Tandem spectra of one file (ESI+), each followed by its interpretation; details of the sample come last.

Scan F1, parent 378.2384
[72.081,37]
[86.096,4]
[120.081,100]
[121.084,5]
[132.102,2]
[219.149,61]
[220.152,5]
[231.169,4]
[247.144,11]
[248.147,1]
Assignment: Tentatively Phe-Leu-Val, CC(C)CC(NC(=O)C(N)Cc1ccccc1)C(=O)NC(C(=O)O)C(C)C or a related isomer (C20H31N3O4, [M+H]+). tR 3.3 min.
Assigned peaks: 72.081 = C4H10N+ | 120.081 = C8H10N+ | 219.149 = C13H19N2O+ | 231.169 = C11H23N2O3+ | 247.144 = C14H19N2O2+

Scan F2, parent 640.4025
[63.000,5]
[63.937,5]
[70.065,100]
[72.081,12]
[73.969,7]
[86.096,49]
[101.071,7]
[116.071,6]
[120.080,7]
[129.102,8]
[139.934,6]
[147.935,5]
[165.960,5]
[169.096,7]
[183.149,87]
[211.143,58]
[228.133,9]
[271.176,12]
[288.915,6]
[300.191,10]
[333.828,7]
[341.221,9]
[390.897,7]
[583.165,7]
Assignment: Ion C30H54N7O8+, likely [M+H]+ of C30H53N7O8; structure open. tR 3.3 min.
Assigned peaks: 70.065 = C4H8N+ | 72.081 = C4H10N+ | 86.096 = C5H12N+ | 101.071 = C4H9N2O+ | 116.071 = C5H10NO2+ | 120.080 = C8H10N+ | 129.102 = C6H13N2O+ | 183.149 = C10H19N2O+ | 211.143 = C11H19N2O2+ | 271.176 = C12H23N4O3+ | 300.191 = C14H26N3O4+

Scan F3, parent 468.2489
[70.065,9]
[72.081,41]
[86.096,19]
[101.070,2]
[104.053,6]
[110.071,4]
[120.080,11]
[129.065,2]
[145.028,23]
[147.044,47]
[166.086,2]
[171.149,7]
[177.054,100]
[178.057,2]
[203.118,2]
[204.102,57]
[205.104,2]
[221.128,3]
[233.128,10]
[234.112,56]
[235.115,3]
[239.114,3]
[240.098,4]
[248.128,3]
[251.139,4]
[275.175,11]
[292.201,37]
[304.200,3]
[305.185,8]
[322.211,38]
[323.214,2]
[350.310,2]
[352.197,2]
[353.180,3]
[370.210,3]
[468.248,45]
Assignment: Tentatively COc1cc(C=CC(=O)NCCCCNCCCNC(=O)C=Cc2ccc(O)cc2)ccc1O or a related isomer (C26H33N3O5, [M+H]+). tR 3.1 min.
Ranked candidates for C26H33N3O5 [M+H]+: COc1cc(C=CC(=O)NCCCN(CCCCN)C(=O)C=Cc2ccc(O)cc2)ccc1O 22% | COc1cc(C=CC(=O)N(CCCCN)CCCNC(=O)C=Cc2ccc(O)cc2)ccc1O 21% | COc1cc(C=CC(=O)N(CCCN)CCCCNC(=O)C=Cc2ccc(O)cc2)ccc1O 5% | COc1cc(C=CC(=O)NCCCCNCCCNC(=O)C=Cc2ccc(O)cc2)ccc1O 3% | none of these 49%
Assigned peaks: 70.065 = C4H8N+ | 72.081 = C4H10N+ | 86.096 = C5H12N+ | 120.080 = C8H10N+ | 145.028 = C9H5O2+ | 147.044 = C9H7O2+ | 171.149 = C9H19N2O+ | 177.054 = C10H9O3+ | 204.102 = C12H14NO2+ | 233.128 = C13H17N2O2+ | 234.112 = C13H16NO3+ | 275.175 = C16H23N2O2+ | 292.201 = C16H26N3O2+ | 305.185 = C17H25N2O3+ | 322.211 = C17H28N3O3+ | 468.248 = C26H34N3O5+ (precursor)

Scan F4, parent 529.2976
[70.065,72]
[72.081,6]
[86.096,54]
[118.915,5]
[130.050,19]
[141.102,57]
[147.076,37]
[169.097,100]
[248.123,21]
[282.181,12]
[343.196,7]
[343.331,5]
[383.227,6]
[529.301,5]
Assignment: Best ion formula, uncertain: C23H41N6O8+. tR 3.2 min.
Assigned peaks: 70.065 = C4H8N+ | 72.081 = C4H10N+ | 86.096 = C5H12N+ | 130.050 = C5H8NO3+ | 141.102 = C7H13N2O+ | 147.076 = C5H11N2O3+ | 169.097 = C8H13N2O2+ | 248.123 = C9H18N3O5+ | 282.181 = C14H24N3O3+ | 343.196 = C15H27N4O5+ | 383.227 = C18H31N4O5+ | 529.301 = C23H41N6O8+ (precursor)

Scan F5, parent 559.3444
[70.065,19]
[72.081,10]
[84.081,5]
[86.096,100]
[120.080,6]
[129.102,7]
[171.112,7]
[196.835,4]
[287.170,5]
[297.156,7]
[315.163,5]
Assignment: Ion C25H47N6O8+, likely [M+H]+ of C25H46N6O8; structure open. A better scan would help confirm this. tR 3.1 min.
Assigned peaks: 70.065 = C4H8N+ | 72.081 = C4H10N+ | 84.081 = C5H10N+ | 86.096 = C5H12N+ | 120.080 = C8H10N+ | 129.102 = C6H13N2O+ | 171.112 = C8H15N2O2+ | 297.156 = C13H21N4O4+

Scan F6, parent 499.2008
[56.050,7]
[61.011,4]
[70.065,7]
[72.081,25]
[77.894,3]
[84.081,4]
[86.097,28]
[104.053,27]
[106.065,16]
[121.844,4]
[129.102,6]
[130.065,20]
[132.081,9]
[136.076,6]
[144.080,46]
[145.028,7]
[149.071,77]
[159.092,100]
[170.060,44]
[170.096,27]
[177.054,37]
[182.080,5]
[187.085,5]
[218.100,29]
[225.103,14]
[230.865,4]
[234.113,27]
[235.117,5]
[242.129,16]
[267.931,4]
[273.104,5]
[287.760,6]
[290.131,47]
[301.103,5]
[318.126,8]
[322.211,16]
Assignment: Best ion formula, uncertain: C25H31N4O5S+. tR 3.1 min.
Ranked candidates for C25H30N4O5S [M+H]+: CSCCC(N)C(=O)NC(Cc1c[nH]c2ccccc12)C(=O)NC(Cc1ccc(O)cc1)C(=O)O 23% | CSCCC(NC(=O)C(N)Cc1c[nH]c2ccccc12)C(=O)NC(Cc1ccc(O)cc1)C(=O)O 13% | CSCCC(NC(=O)C(Cc1c[nH]c2ccccc12)NC(=O)C(N)Cc1ccc(O)cc1)C(=O)O 4% | none of these 60%
Assigned peaks: 56.050 = C3H6N+ | 61.011 = C2H5S+ | 70.065 = C4H8N+ | 72.081 = C4H10N+ | 84.081 = C5H10N+ | 86.097 = C5H12N+ | 104.053 = C4H10NS+ | 106.065 = C7H8N+ | 129.102 = C6H13N2O+ | 130.065 = C9H8N+ | 132.081 = C9H10N+ | 136.076 = C8H10NO+ | 144.080 = C10H10N+ | 145.028 = C9H5O2+ | 149.071 = C8H9N2O+ | 159.092 = C10H11N2+ | 170.096 = C12H12N+ | 177.054 = C10H9O3+ | 182.080 = C9H12NO3+ | 187.085 = C11H11N2O+ | 218.100 = C13H16NS+ | 234.113 = C13H16NO3+ | 242.129 = C14H16N3O+ | 290.131 = C15H20N3OS+

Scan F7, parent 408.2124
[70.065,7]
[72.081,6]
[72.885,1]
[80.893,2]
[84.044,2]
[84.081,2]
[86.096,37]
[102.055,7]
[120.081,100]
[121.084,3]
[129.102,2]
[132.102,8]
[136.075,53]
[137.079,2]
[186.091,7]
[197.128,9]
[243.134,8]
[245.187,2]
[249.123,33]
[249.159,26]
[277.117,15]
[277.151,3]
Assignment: Ion C20H30N3O6+, likely [M+H]+ of C20H29N3O6; structure open. Class: Polypeptides. tR 3.1 min.
Ranked candidates for C20H29N3O6 [M+H]+: Glu-Leu-Phe, CC(C)CC(NC(=O)C(N)CCC(=O)O)C(=O)NC(Cc1ccccc1)C(=O)O 8% | Glu-Ile-Phe, CCC(C)C(NC(=O)C(N)CCC(=O)O)C(=O)NC(Cc1ccccc1)C(=O)O 3% | none of these 89%
Assigned peaks: 70.065 = C4H8N+ | 72.081 = C4H10N+ | 86.096 = C5H12N+ | 102.055 = C4H8NO2+ | 120.081 = C8H10N+ | 132.102 = C6H14NO2+ | 136.075 = C8H10NO+ | 186.091 = C12H12NO+ | 197.128 = C10H17N2O2+ | 243.134 = C11H19N2O4+ | 249.123 = C13H17N2O3+ | 249.159 = C14H21N2O2+ | 277.117 = C14H17N2O4+

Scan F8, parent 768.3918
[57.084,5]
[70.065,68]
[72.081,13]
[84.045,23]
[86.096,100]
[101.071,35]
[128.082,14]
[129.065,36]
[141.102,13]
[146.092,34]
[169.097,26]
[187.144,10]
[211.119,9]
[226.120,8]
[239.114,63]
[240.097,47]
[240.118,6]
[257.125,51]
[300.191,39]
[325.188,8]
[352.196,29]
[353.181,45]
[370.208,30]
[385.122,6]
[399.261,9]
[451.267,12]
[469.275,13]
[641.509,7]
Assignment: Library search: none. No formula scored well. Small ions: 169.097 C8H13N2O2+, 146.092 C5H12N3O2+, 141.102 C7H13N2O+, 129.065 C5H9N2O2+, 128.082 C5H10N3O+, 101.071 C4H9N2O+, 86.096 C5H12N+, 84.045 C4H6NO+, 72.081 C4H10N+, 70.065 C4H8N+. Commonly read as 86.096 (leucine or isoleucine immonium), 84.045 (glutamate or glutamine fragment), 70.065 (proline immonium), though other structures fit. tR 3.3 min.

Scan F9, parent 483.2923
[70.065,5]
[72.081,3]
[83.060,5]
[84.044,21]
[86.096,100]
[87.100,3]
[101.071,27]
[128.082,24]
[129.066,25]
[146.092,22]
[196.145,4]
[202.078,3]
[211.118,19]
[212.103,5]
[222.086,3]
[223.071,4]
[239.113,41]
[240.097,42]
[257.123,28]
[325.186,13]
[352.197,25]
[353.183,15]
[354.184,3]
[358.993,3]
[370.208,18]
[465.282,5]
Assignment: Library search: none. Ranked ion formulas (unconfirmed): C22H39N6O6+ 0.24. Small ions: 146.092 C5H12N3O2+, 129.066 C5H9N2O2+, 101.071 C4H9N2O+, 86.096 C5H12N+, 84.044 C4H6NO+, 70.065 C4H8N+. Commonly read as 86.096 (leucine or isoleucine immonium), 84.044 (glutamate or glutamine fragment), though other structures fit. tR 3.3 min.

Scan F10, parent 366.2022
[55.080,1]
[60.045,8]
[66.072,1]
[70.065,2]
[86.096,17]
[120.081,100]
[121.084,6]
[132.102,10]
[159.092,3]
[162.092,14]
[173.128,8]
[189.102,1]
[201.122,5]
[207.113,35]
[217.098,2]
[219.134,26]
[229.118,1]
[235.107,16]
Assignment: Ion C18H28N3O5+, likely [M+H]+ of C18H27N3O5; structure open. Class: Polypeptides. tR 3.1 min.
Ranked candidates for C18H27N3O5 [M+H]+: Phe-Ser-Leu, CC(C)CC(NC(=O)C(CO)NC(=O)C(N)Cc1ccccc1)C(=O)O 30% | Phe-Ser-Ile, CCC(C)C(NC(=O)C(CO)NC(=O)C(N)Cc1ccccc1)C(=O)O 7% | none of these 63%
Assigned peaks: 60.045 = C2H6NO+ | 86.096 = C5H12N+ | 120.081 = C8H10N+ | 132.102 = C6H14NO2+ | 162.092 = C10H12NO+ | 173.128 = C8H17N2O2+ | 201.122 = C9H17N2O3+ | 207.113 = C11H15N2O2+ | 219.134 = C9H19N2O4+ | 235.107 = C12H15N2O3+

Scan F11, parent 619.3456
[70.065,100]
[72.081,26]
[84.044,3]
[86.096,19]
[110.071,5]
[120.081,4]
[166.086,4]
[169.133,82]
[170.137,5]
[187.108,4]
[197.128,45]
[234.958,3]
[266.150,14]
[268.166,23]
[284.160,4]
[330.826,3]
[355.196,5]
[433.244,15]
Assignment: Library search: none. No formula scored well. Small ions: 169.133 C9H17N2O+, 86.096 C5H12N+, 72.081 C4H10N+, 70.065 C4H8N+. Commonly read as 86.096 (leucine or isoleucine immonium), 70.065 (proline immonium), though other structures fit. tR 3.1 min.

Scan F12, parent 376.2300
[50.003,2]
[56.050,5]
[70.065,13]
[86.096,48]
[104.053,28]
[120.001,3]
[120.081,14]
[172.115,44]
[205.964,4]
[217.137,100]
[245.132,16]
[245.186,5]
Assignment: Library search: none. No formula scored well. Small ions: 120.081 C8H10N+, 86.096 C5H12N+, 70.065 C4H8N+, 56.050 C3H6N+. Commonly read as 86.096 (leucine or isoleucine immonium), though other structures fit. tR 3.1 min.

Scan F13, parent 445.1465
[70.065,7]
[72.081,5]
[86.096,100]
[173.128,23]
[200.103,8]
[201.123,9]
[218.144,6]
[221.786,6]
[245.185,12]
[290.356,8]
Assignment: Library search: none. No formula scored well. Small ions: 173.128 C8H17N2O2+, 86.096 C5H12N+, 72.081 C4H10N+, 70.065 C4H8N+. Commonly read as 86.096 (leucine or isoleucine immonium), though other structures fit. tR 3.2 min.

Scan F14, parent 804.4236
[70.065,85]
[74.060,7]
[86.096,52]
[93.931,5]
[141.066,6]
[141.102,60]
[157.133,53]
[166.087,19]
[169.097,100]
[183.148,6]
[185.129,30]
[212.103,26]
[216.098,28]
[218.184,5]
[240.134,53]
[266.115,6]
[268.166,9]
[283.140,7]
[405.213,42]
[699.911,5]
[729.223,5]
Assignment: Ion C37H58N9O11+, likely [M+H]+ of C37H57N9O11; structure open. tR 3.0 min.
Assigned peaks: 70.065 = C4H8N+ | 74.060 = C3H8NO+ | 86.096 = C5H12N+ | 141.066 = C6H9N2O2+ | 141.102 = C7H13N2O+ | 157.133 = C8H17N2O+ | 166.087 = C9H12NO2+ | 169.097 = C8H13N2O2+ | 183.148 = C10H19N2O+ | 185.129 = C9H17N2O2+ | 212.103 = C9H14N3O3+ | 240.134 = C11H18N3O3+ | 266.115 = C13H12N7+ | 268.166 = C13H22N3O3+

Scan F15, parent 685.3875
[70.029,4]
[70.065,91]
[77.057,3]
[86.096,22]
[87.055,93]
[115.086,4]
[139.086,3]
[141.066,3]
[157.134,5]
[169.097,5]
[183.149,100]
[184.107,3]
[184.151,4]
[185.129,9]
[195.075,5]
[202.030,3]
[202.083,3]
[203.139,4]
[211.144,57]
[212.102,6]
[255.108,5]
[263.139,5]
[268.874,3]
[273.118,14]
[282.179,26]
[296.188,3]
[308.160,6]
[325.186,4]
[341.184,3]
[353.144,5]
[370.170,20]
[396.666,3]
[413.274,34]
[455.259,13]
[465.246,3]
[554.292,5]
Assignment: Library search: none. No formula scored well. Small ions: 169.097 C8H13N2O2+, 157.134 C8H17N2O+, 87.055 C3H7N2O+, 86.096 C5H12N+, 70.065 C4H8N+. Commonly read as 86.096 (leucine or isoleucine immonium), 70.065 (proline immonium), though other structures fit. tR 3.2 min.

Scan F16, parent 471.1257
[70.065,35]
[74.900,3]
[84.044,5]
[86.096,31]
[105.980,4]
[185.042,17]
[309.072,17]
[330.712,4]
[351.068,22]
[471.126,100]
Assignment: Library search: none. No formula scored well. Small ions: 86.096 C5H12N+, 84.044 C4H6NO+, 70.065 C4H8N+. Commonly read as 86.096 (leucine or isoleucine immonium), 70.065 (proline immonium), though other structures fit. tR 3.3 min.

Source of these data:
Source: Rattus
MS platform: Q Exactive
Preparation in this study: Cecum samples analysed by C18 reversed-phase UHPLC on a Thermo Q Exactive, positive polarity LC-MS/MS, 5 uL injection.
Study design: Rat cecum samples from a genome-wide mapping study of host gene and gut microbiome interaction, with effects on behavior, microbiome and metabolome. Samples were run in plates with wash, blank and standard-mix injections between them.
Material: cecum
Method: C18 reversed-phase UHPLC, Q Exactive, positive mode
Study: SEED - Rat Cecum
